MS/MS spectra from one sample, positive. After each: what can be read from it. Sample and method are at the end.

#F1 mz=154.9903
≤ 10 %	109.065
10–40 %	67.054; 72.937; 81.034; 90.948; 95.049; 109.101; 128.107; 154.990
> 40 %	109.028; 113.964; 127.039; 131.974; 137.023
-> Reads as iron adduct ion (FeC4H7N2O+). Retention 3.1 min.

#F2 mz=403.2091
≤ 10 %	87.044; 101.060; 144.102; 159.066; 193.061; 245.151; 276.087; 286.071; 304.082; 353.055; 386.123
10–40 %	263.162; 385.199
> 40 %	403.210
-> Tentative composition C21H32NaO6+. Retention 3.1 min.
Fragment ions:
- 403.210: C21H32NaO6+ (precursor)
- 385.199: C21H30NaO5+
- 263.162: C14H24NaO3+
- 245.151: C14H22NaO2+
- 159.066: C7H11O4+
- 101.060: C5H9O2+
- 87.044: C4H7O2+

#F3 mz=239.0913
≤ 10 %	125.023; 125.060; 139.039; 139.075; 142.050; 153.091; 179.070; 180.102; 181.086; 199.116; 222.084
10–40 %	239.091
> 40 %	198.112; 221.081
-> The ion is C12H15O5+. This scan alone may not settle the call. Much of the strong signal is not assigned to this ion. Retention 3.1 min.

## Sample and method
Species: Alternaria
Instrument: Q Exactive
Sample: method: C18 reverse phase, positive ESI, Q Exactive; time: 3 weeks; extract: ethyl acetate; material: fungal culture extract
Study: Chemical and Genetic Fungal Diversity
Repository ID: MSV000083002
